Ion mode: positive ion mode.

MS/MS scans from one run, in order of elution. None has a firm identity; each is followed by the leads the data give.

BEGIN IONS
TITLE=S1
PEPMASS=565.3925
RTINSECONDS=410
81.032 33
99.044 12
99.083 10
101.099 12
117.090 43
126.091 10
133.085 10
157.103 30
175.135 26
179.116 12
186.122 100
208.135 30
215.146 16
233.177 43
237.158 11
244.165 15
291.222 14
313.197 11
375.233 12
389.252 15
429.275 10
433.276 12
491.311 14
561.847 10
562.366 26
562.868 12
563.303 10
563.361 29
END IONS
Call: Fragments with one fitting formula: 126.091 C7H12NO+, 99.044 C5H7O2+. No confident formula. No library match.

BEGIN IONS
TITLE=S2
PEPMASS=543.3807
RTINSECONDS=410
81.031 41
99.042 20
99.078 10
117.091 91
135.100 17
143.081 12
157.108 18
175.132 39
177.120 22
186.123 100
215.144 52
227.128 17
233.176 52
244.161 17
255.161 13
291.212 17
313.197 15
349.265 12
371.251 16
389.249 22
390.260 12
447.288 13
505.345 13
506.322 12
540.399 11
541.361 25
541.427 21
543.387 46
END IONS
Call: Fragments with one fitting formula: 157.108 C6H13N4O+, 143.081 C6H11N2O2+, 117.091 C6H13O2+. No confident formula. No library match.

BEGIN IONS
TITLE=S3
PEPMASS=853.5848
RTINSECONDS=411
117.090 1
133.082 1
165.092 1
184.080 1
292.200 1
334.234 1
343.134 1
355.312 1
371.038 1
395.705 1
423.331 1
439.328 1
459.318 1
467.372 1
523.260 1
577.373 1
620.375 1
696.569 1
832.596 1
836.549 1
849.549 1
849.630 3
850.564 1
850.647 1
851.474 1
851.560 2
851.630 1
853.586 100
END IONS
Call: Ion formula probably C42H86NaO15+. This ion alone may not settle the call.

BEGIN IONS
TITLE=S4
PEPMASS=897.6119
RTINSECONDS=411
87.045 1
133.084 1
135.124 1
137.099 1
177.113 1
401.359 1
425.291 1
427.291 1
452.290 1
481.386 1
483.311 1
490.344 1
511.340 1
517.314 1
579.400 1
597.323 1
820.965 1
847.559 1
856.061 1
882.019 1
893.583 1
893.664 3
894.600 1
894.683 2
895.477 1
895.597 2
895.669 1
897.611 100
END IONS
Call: Ion formula probably C44H90NaO16+. This ion alone may not settle the call.

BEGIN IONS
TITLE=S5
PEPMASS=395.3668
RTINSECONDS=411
81.070 9 C6H9+
83.085 5 C6H11+
85.102 4 C6H13+
95.089 3
97.100 4
105.068 3
107.083 4
111.116 4 C8H15+
117.068 2
119.086 3
121.102 3 C9H13+
125.133 3
133.101 7 C10H13+
145.101 14 C11H13+
147.114 9
157.101 5 C12H13+
159.117 15 C12H15+
173.131 3 C13H17+
187.146 4
199.145 4
201.160 3
213.163 3 C16H21+ loss of C13H26
241.197 5
261.253 2
275.273 2 C20H35+ loss of C9H12
289.294 3
329.320 2 C24H41+ loss of C5H6
395.366 100 precursor
END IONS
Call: Ion formula probably C29H47+. Likely class: Steroids and steroid derivatives. Confidence 0.88.
Possible structures (probability): Ikshusterol, CCC(CCC(C)C1CCC2C3C(O)C=C4CC(O)CCC4(C)C3CCC12C)C(C)C as [M+H-2H2O]+ 0.19 | Stigmast-4-ene-3,6-diol, CCC(CCC(C)C1CCC2C3CC(O)C4=CC(O)CCC4(C)C3CCC12C)C(C)C as [M+H-2H2O]+ 0.04 | CCC(CCC(C)C1CCC2C3C=CC4=CC=CCC4(C)C3CCC12C)C(C)C as [M+H]+ 0.04 | something else 0.73

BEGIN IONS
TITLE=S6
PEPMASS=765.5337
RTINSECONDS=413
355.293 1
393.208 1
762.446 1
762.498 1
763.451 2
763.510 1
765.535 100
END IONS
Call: Ion formula probably C38H78NaO13+. This ion alone may not settle the call.

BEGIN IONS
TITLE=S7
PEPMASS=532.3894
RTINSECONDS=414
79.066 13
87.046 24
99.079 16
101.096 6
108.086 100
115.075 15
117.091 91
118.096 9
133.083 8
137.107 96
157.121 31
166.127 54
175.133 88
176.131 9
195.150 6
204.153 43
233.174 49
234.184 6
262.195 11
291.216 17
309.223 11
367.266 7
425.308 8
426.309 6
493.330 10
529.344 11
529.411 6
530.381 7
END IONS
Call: Fragments with one fitting formula: 137.107 C8H13N2+, 117.091 C6H13O2+. No confident formula. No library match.

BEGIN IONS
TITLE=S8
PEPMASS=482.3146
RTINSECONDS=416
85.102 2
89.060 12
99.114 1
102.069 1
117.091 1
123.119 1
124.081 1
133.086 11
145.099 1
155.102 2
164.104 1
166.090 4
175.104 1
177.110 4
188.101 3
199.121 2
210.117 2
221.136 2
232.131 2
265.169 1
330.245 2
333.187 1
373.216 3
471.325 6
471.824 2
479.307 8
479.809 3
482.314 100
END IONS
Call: Fragments with one fitting formula: 133.086 C6H13O3+, 117.091 C6H13O2+, 89.060 C4H9O2+. Often a marker: 133.086 (polyethylene glycol unit), 89.060 (polyethylene glycol unit); isomers are possible. No confident formula. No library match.

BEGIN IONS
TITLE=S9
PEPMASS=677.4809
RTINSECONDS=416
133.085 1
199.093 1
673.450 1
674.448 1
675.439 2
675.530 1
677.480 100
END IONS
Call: Ion formula C34H70NaO11+; adduct and structure open. This ion alone may not settle the call.

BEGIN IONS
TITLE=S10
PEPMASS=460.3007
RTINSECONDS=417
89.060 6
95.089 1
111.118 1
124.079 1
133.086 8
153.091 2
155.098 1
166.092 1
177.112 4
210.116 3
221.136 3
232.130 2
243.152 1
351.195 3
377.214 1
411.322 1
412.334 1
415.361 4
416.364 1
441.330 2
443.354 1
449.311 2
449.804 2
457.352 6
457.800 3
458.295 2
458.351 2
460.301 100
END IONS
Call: Fragments with one fitting formula: 153.091 C9H13O2+, 133.086 C6H13O3+. Often a marker: 133.086 (polyethylene glycol unit); isomers are possible. No confident formula. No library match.

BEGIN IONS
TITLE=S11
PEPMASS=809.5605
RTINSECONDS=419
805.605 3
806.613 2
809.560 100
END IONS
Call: Ion formula probably C40H82NaO14+. This ion alone may not settle the call.

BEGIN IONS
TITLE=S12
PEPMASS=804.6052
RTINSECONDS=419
85.102 3
89.059 18 C4H9O2+
97.101 2 C7H13+
99.117 3 C7H15+
117.093 2
127.150 3
133.086 20 C6H13O3+
134.091 3
155.180 2
161.118 3
177.112 10 C8H17O4+
184.073 3 C9H12O4+•
221.139 3
235.165 2
285.280 3
329.302 2
449.308 4
485.302 2
491.337 2
591.360 2
743.562 2
787.577 8 C40H83O14+ loss of NH3
788.593 3
801.495 8
801.584 2
802.512 3
802.548 3
804.606 100 precursor
END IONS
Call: Ion formula probably C40H86NO14+. Confidence 0.58.
Possible structures for C40H82O14 [M+NH4]+ (probability): CCCCCCCCCCCCCCOCCOCCOCCOCCOCCOCCOCCOCCOCCOCCOCCOCCOCCO 0.21 | something else 0.79

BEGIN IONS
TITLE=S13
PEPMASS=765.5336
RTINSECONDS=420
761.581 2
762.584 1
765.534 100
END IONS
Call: Ion formula probably C38H78NaO13+. This ion alone may not settle the call.

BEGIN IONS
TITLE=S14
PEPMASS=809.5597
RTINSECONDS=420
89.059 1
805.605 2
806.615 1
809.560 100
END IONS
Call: Ion formula probably C40H82NaO14+. This ion alone may not settle the call.

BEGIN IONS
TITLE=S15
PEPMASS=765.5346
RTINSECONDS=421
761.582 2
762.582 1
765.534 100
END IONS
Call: Ion formula probably C38H78NaO13+. This ion alone may not settle the call.

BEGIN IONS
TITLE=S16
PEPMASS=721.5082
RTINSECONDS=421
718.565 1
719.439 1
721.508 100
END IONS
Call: Ion formula C36H74NaO12+; adduct and structure open. This ion alone may not settle the call.

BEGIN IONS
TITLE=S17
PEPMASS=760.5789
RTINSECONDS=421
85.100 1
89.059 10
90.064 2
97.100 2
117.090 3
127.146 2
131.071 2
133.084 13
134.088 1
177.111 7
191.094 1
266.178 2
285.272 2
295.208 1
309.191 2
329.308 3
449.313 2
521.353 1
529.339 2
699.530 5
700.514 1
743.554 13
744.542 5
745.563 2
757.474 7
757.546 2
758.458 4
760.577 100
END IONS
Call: Likely formula C38H78O13 ([M+NH4]+, ion C38H82NO13+).

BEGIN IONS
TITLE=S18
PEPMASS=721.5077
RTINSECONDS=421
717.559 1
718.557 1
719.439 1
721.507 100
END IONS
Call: Ion formula C36H74NaO12+; adduct and structure open. This ion alone may not settle the call.

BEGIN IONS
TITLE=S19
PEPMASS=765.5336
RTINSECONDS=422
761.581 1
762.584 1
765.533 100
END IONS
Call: Ion formula probably C38H78NaO13+. This ion alone may not settle the call.
